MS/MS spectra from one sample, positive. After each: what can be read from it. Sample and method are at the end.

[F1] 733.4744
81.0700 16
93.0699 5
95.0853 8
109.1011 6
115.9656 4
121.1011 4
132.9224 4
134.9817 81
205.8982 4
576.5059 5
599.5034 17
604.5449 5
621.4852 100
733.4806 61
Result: Tentatively CCCCCC=CCC=CCCCCCCCC(=O)OCC(COP(=O)(O)OC)OC(=O)CCCCCCCC=CCC=CCCCCC or a related isomer (C40H71O8P, [M+Na]+). Estimated probability 0.62. It comes off at 6.3 min.
Peak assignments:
- 733.4806 C40H71NaO8P+ (precursor)
- 134.9817 CH5NaO4P+
- 121.1011 C9H13+
- 109.1011 C8H13+
- 95.0853 C7H11+
- 93.0699 C7H9+
- 81.0700 C6H9+
Chance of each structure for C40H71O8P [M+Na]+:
- CCCCCC=CCC=CCCCCCCCC(=O)OCC(COP(=O)(O)OC)OC(=O)CCCCCCCC=CCC=CCCCCC: 62%
- CCC=CCC=CCC=CCCCCCCCCCC(=O)OC(COC(=O)CCCCCCCC=CCCCCCC)COP(=O)(O)OC: 4%
- not listed: 34%

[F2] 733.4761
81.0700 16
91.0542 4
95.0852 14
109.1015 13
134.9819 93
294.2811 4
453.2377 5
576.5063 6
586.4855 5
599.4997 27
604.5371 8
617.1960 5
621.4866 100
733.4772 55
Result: Ion formula probably C40H71NaO8P+. Estimated probability 0.76. It comes off at 6.6 min.
Peak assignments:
- 733.4772 C40H71NaO8P+ (precursor)
- 599.4997 C37H68NaO4+
- 453.2377 C22H39NaO6P+
- 134.9819 CH5NaO4P+
- 109.1015 C8H13+
- 95.0852 C7H11+
- 91.0542 C7H7+
- 81.0700 C6H9+

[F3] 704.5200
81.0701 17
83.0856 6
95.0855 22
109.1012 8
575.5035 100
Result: Tentatively CCCCCC=CCC=CCCCCCCCC(=O)OC(COC(=O)CCCCCCCCCCCCCCC)COP(=O)(O)OC or a related isomer (C38H71O8P, [M+NH4]+). Class: Glycerophospholipids. Estimated probability 0.55. It comes off at 6.4 min.
Peak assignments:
- 575.5035 C37H67O4+
- 109.1012 C8H13+
- 95.0855 C7H11+
- 83.0856 C6H11+
- 81.0701 C6H9+
Chance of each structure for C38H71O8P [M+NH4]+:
- CCCCCC=CCC=CCCCCCCCC(=O)OC(COC(=O)CCCCCCCCCCCCCCC)COP(=O)(O)OC: 55%
- CCCCCC=CCC=CCCCCCCCC(=O)OCC(COP(=O)(O)OC)OC(=O)CCCCCCCCCCCCCCC (in silico): 4%
- CCCCCC=CCCCCCCCC(=O)OCC(COP(=O)(O)OC)OC(=O)CCCCCCCC=CCCCCCCCCC: 3%
- not listed: 38%

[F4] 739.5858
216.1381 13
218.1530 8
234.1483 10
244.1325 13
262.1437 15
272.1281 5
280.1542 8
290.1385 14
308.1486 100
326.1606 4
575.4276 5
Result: Tentative formulas, best first: C42H79N2O8+ 0.11. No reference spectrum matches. It comes off at 6.6 min.

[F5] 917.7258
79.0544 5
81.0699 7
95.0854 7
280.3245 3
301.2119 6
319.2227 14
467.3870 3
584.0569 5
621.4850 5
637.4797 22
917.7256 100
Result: Ion formula probably C57H98NaO7+. It comes off at 6.7 min.
Peak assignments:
- 917.7256 C57H98NaO7+ (precursor)
- 637.4797 C39H66NaO5+
- 621.4850 C39H66NaO4+
- 95.0854 C7H11+
- 81.0699 C6H9+
- 79.0544 C6H7+

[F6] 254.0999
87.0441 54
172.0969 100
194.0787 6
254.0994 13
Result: Tentatively 2-[acetyl(2-acetyloxyethyl)amino]ethyl acetate, CC(=O)OCCN(CCOC(C)=O)C(C)=O (C10H17NO5, [M+Na]+). Estimated probability 0.65. It comes off at 6.4 min.
Peak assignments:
- 254.0994 C10H17NNaO5+ (precursor)
- 194.0787 C8H13NNaO3+
- 172.0969 C8H14NO3+
- 87.0441 C4H7O2+
Chance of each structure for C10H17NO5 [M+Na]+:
- 2-[acetyl(2-acetyloxyethyl)amino]ethyl acetate, CC(=O)OCCN(CCOC(C)=O)C(C)=O: 65%
- not listed: 35%

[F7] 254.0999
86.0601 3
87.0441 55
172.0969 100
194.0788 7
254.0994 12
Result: Tentatively 2-[acetyl(2-acetyloxyethyl)amino]ethyl acetate, CC(=O)OCCN(CCOC(C)=O)C(C)=O (C10H17NO5, [M+Na]+). Estimated probability 0.65. It comes off at 6.5 min.
Peak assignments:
- 254.0994 C10H17NNaO5+ (precursor)
- 194.0788 C8H13NNaO3+
- 172.0969 C8H14NO3+
- 87.0441 C4H7O2+
Chance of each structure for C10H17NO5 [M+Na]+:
- 2-[acetyl(2-acetyloxyethyl)amino]ethyl acetate, CC(=O)OCCN(CCOC(C)=O)C(C)=O: 65%
- not listed: 35%

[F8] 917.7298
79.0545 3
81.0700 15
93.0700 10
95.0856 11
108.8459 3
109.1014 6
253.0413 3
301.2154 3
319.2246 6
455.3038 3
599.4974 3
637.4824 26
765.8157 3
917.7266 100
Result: Fragments with one fitting formula: 109.1014 C8H13+, 95.0856 C7H11+, 93.0700 C7H9+, 81.0700 C6H9+, 79.0545 C6H7+. Formula: undetermined. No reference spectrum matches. It comes off at 6.4 min.

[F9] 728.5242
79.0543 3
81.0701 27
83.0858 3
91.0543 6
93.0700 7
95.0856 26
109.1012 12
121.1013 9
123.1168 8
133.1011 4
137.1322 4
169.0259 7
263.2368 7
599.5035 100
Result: Likely CCCCCC=CCC=CCCCCCCCC(=O)OCC(COP(=O)(O)OC)OC(=O)CCCCCCCC=CCC=CCCCCC or a close isomer (C40H71O8P, [M+NH4]+). Estimated probability 0.74. It comes off at 6.6 min.
Peak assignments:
- 599.5035 C39H67O4+
- 263.2368 C18H31O+
- 169.0259 C4H10O5P+
- 123.1168 C9H15+
- 121.1013 C9H13+
- 109.1012 C8H13+
- 95.0856 C7H11+
- 93.0700 C7H9+
- 91.0543 C7H7+
- 81.0701 C6H9+
Chance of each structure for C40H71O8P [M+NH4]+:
- CCCCCC=CCC=CCCCCCCCC(=O)OCC(COP(=O)(O)OC)OC(=O)CCCCCCCC=CCC=CCCCCC: 74%
- CCC=CCC=CCC=CCCCCCCCCCC(=O)OC(COC(=O)CCCCCCCC=CCCCCCC)COP(=O)(O)OC: 3%
- not listed: 23%

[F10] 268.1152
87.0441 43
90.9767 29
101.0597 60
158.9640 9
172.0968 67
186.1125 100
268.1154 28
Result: Likely formula C11H19NO5 ([M+Na]+, ion C11H19NNaO5+). This ion alone may not settle the call. Estimated probability 0.73. It comes off at 6.4 min.
Peak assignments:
- 268.1154 C11H19NNaO5+ (precursor)
- 186.1125 C9H16NO3+
- 172.0968 C8H14NO3+
- 101.0597 C5H9O2+
- 87.0441 C4H7O2+

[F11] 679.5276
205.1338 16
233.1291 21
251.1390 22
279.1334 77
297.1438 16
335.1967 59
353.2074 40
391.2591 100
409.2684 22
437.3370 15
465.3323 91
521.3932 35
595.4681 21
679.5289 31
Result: Tentative formulas, best first: C39H71N2O7+ 0.10. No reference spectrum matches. It comes off at 6.4 min.

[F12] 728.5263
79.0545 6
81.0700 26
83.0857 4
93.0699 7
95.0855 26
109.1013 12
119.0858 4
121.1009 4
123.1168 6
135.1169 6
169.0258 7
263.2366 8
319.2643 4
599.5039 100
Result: Likely CCCCCC=CCC=CCCCCCCCC(=O)OCC(COP(=O)(O)OC)OC(=O)CCCCCCCC=CCC=CCCCCC or a close isomer (C40H71O8P, [M+NH4]+). Class: Glycerophospholipids. Estimated probability 0.74. It comes off at 6.6 min.
Peak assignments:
- 599.5039 C39H67O4+
- 263.2366 C18H31O+
- 169.0258 C4H10O5P+
- 135.1169 C10H15+
- 123.1168 C9H15+
- 109.1013 C8H13+
- 95.0855 C7H11+
- 93.0699 C7H9+
- 81.0700 C6H9+
- 79.0545 C6H7+
Chance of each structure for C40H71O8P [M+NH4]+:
- CCCCCC=CCC=CCCCCCCCC(=O)OCC(COP(=O)(O)OC)OC(=O)CCCCCCCC=CCC=CCCCCC: 74%
- CCC=CCC=CCC=CCCCCCCCCCC(=O)OC(COC(=O)CCCCCCCC=CCCCCCC)COP(=O)(O)OC: 3%
- not listed: 23%

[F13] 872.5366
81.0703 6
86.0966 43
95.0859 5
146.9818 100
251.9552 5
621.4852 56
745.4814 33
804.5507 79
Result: Fragments with one fitting formula: 86.0966 C5H12N+, 81.0703 C6H9+. Formula: undetermined. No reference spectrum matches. It comes off at 6.4 min.

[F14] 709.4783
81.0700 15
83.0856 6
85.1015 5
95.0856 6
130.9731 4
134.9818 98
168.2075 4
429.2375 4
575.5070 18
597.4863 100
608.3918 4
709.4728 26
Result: Likely formula C38H71O8P ([M+Na]+, ion C38H71NaO8P+). It comes off at 6.7 min.

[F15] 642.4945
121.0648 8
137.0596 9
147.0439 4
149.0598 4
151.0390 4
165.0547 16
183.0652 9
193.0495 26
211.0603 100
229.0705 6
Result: Tentatively 4,6-bis(tridecoxycarbonyl)cyclohexane-1,3-dicarboxylic acid, CCCCCCCCCCCCCOC(=O)C1CC(C(=O)OCCCCCCCCCCCCC)C(C(=O)O)CC1C(=O)O or a related isomer (C36H64O8, [M+NH4]+). Estimated probability 0.51. It comes off at 6.6 min.
Peak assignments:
- 229.0705 C10H13O6+
- 211.0603 C10H11O5+
- 193.0495 C10H9O4+
- 183.0652 C9H11O4+
- 165.0547 C9H9O3+
- 151.0390 C8H7O3+
- 137.0596 C8H9O2+
- 121.0648 C8H9O+

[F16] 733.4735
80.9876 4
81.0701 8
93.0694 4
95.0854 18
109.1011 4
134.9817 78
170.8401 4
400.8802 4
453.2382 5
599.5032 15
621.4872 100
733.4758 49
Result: Ion formula probably C40H71NaO8P+. Estimated probability 0.76. It comes off at 6.5 min.
Peak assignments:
- 733.4758 C40H71NaO8P+ (precursor)
- 134.9817 CH5NaO4P+
- 109.1011 C8H13+
- 95.0854 C7H11+
- 93.0694 C7H9+
- 81.0701 C6H9+

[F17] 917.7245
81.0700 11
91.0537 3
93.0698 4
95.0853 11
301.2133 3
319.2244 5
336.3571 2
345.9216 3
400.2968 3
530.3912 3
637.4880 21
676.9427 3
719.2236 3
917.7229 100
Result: Ion formula probably C57H98NaO7+. Estimated probability 0.60. It comes off at 6.5 min.
Peak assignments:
- 917.7229 C57H98NaO7+ (precursor)
- 319.2244 C18H32NaO3+
- 301.2133 C18H30NaO2+
- 95.0853 C7H11+
- 93.0698 C7H9+
- 91.0537 C7H7+
- 81.0700 C6H9+

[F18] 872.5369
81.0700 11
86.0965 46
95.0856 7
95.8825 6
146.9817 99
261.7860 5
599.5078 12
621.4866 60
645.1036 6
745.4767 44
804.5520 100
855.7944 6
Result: Fragments with one fitting formula: 95.0856 C7H11+, 86.0965 C5H12N+, 81.0700 C6H9+. Formula: undetermined. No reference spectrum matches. It comes off at 6.4 min.

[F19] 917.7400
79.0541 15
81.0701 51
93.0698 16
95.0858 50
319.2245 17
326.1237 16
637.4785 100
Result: Fragments with one fitting formula: 95.0858 C7H11+, 93.0698 C7H9+, 81.0701 C6H9+, 79.0541 C6H7+. Formula: undetermined. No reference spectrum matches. It comes off at 6.4 min.

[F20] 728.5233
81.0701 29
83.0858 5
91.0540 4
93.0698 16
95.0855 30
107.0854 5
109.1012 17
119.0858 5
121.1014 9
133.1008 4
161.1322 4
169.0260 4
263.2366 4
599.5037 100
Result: Likely CCCCCC=CCC=CCCCCCCCC(=O)OCC(COP(=O)(O)OC)OC(=O)CCCCCCCC=CCC=CCCCCC or a close isomer (C40H71O8P, [M+NH4]+). Estimated probability 0.73. It comes off at 6.3 min.
Peak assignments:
- 599.5037 C39H67O4+
- 263.2366 C18H31O+
- 169.0260 C4H10O5P+
- 121.1014 C9H13+
- 119.0858 C9H11+
- 109.1012 C8H13+
- 107.0854 C8H11+
- 95.0855 C7H11+
- 93.0698 C7H9+
- 91.0540 C7H7+
- 83.0858 C6H11+
- 81.0701 C6H9+
Chance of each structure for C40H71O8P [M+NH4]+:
- CCCCCC=CCC=CCCCCCCCC(=O)OCC(COP(=O)(O)OC)OC(=O)CCCCCCCC=CCC=CCCCCC: 73%
- CCC=CCC=CCC=CCCCCCCCCCC(=O)OC(COC(=O)CCCCCCCC=CCCCCCC)COP(=O)(O)OC: 3%
- not listed: 24%

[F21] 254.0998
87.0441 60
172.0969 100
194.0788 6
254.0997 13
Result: Tentatively 2-[acetyl(2-acetyloxyethyl)amino]ethyl acetate, CC(=O)OCCN(CCOC(C)=O)C(C)=O (C10H17NO5, [M+Na]+). Class: Carboxylic acids and derivatives. Estimated probability 0.65. It comes off at 6.6 min.
Peak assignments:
- 254.0997 C10H17NNaO5+ (precursor)
- 194.0788 C8H13NNaO3+
- 172.0969 C8H14NO3+
- 87.0441 C4H7O2+
Chance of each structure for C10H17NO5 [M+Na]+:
- 2-[acetyl(2-acetyloxyethyl)amino]ethyl acetate, CC(=O)OCCN(CCOC(C)=O)C(C)=O: 65%
- not listed: 35%

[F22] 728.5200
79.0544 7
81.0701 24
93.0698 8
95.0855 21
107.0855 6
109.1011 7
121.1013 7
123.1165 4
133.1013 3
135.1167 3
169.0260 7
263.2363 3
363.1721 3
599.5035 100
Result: Likely CCCCCC=CCC=CCCCCCCCC(=O)OCC(COP(=O)(O)OC)OC(=O)CCCCCCCC=CCC=CCCCCC or a close isomer (C40H71O8P, [M+NH4]+). Class: Glycerophospholipids. Estimated probability 0.74. It comes off at 6.6 min.
Peak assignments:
- 599.5035 C39H67O4+
- 169.0260 C4H10O5P+
- 121.1013 C9H13+
- 109.1011 C8H13+
- 107.0855 C8H11+
- 95.0855 C7H11+
- 93.0698 C7H9+
- 81.0701 C6H9+
- 79.0544 C6H7+
Chance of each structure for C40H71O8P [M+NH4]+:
- CCCCCC=CCC=CCCCCCCCC(=O)OCC(COP(=O)(O)OC)OC(=O)CCCCCCCC=CCC=CCCCCC: 74%
- CCC=CCC=CCC=CCCCCCCCCCC(=O)OC(COC(=O)CCCCCCCC=CCCCCCC)COP(=O)(O)OC: 3%
- not listed: 23%

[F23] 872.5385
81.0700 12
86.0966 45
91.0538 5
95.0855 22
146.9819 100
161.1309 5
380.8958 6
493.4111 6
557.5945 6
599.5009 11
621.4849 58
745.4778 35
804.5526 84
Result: Fragments with one fitting formula: 95.0855 C7H11+, 91.0538 C7H7+, 86.0966 C5H12N+, 81.0700 C6H9+. Formula: undetermined. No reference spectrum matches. It comes off at 6.6 min.

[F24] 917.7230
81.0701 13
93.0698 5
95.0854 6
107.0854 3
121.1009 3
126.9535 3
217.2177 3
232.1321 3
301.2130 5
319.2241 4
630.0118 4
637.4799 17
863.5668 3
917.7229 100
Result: Ion formula probably C57H98NaO7+. It comes off at 6.7 min.
Peak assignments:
- 917.7229 C57H98NaO7+ (precursor)
- 637.4799 C39H66NaO5+
- 319.2241 C18H32NaO3+
- 301.2130 C18H30NaO2+
- 121.1009 C9H13+
- 107.0854 C8H11+
- 95.0854 C7H11+
- 93.0698 C7H9+
- 81.0701 C6H9+

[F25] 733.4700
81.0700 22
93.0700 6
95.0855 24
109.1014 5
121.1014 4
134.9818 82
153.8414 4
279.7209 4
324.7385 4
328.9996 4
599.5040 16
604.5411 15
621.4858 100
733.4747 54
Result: Ion formula probably C40H69NaO8P+. What was isolated is the M+2 isotope of that ion. Estimated probability 0.66. It comes off at 6.6 min.

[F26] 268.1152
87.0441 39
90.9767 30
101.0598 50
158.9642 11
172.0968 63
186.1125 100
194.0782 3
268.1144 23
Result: Ion formula probably C11H19NNaO5+. This ion alone may not settle the call. Estimated probability 0.60. It comes off at 6.6 min.
Peak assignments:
- 268.1144 C11H19NNaO5+ (precursor)
- 186.1125 C9H16NO3+
- 172.0968 C8H14NO3+
- 101.0598 C5H9O2+
- 87.0441 C4H7O2+

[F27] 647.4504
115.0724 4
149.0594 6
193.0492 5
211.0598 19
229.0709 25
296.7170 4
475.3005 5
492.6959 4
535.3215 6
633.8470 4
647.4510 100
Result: Ion formula probably C36H64NaO8+. Estimated probability 0.73. It comes off at 6.5 min.
Peak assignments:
- 647.4510 C36H64NaO8+ (precursor)
- 229.0709 C10H13O6+
- 211.0598 C10H11O5+
- 193.0492 C10H9O4+
- 149.0594 C9H9O2+

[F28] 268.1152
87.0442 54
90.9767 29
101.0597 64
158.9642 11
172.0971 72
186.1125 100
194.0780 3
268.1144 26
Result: Ion formula probably C11H19NNaO5+. This ion alone may not settle the call. Estimated probability 0.66. It comes off at 6.3 min.
Peak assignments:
- 268.1144 C11H19NNaO5+ (precursor)
- 186.1125 C9H16NO3+
- 172.0971 C8H14NO3+
- 101.0597 C5H9O2+
- 87.0442 C4H7O2+

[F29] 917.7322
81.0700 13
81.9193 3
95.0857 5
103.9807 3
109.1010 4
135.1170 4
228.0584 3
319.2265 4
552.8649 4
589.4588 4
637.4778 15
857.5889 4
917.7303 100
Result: Fragments with one fitting formula: 135.1170 C10H15+, 109.1010 C8H13+, 95.0857 C7H11+, 81.0700 C6H9+. Formula: undetermined. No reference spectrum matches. It comes off at 6.4 min.

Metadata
Mass spectrometer: Q-Exactive
Study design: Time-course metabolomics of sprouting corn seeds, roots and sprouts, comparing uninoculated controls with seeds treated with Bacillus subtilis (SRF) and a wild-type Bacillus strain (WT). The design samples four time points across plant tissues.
Run type: blank
Title: Corn Time Laps II
Repository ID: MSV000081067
